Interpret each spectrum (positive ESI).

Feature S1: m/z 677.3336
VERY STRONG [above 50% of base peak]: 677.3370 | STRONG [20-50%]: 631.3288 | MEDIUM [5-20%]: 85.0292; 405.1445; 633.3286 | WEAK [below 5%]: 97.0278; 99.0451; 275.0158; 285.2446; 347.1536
Losses from the precursor: CH2O2 to 631.3288. Low-mass fragments fit 85.0292 C4H5O2+. No formula scored well. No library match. Elutes at 256 s.

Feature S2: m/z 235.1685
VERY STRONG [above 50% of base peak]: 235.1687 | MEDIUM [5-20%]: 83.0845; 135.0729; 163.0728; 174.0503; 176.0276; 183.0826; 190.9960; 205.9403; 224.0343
The ion is C15H23O2+. A better scan would help confirm this. Elutes at 278 s.

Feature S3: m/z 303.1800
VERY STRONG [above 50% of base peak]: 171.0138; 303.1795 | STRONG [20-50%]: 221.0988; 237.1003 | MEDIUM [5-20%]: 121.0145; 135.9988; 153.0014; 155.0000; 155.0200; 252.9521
No formula scored well. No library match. Elutes at 300 s.

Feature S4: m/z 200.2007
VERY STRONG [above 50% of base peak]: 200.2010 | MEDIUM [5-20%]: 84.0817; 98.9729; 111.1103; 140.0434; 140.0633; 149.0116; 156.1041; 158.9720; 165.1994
C12H26NO+; most likely C12H25NO as [M+H]+. No structure assigned. Elutes at 329 s.

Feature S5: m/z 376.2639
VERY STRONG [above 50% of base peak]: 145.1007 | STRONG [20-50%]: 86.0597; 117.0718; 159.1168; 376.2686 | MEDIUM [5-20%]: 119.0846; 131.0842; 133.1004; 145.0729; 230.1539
C26H34NO+; most likely C26H33NO as [M+H]+. No structure assigned. A better scan would help confirm this. Elutes at 347 s.
Annotated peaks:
230.1539 C15H20NO+
159.1168 C12H15+
145.1007 C11H13+
133.1004 C10H13+
131.0842 C10H11+
119.0846 C9H11+
86.0597 C4H8NO+

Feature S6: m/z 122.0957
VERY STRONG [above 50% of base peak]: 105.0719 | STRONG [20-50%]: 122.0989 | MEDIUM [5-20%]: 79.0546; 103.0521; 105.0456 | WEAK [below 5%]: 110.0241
Best ion formula, uncertain: C8H12N+. A better scan would help confirm this. Elutes at 353 s.

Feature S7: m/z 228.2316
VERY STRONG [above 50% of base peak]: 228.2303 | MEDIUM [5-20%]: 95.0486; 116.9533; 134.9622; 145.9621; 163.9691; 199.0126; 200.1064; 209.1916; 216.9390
Best ion formula, uncertain: C14H30NO+. A better scan would help confirm this. Elutes at 374 s.

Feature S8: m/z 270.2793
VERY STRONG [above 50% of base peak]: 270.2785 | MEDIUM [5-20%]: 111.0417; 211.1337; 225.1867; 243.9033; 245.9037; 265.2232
Best ion formula, uncertain: C17H36NO+. Elutes at 409 s.

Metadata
Study organism: Homo sapiens
Mass spectrometer: maXis
This injection: extract: SPE, 100% methanol elution; medium: reinforced clostridial medium; method: C18 reverse phase, positive ESI, maXis Impact HD; strain: Peptostreptococcaceae sp. AS15; material: culture supernatant; setting: anaerobic
Study: HMP cultures full set
Tags: bacteria, cultures, gut
Repository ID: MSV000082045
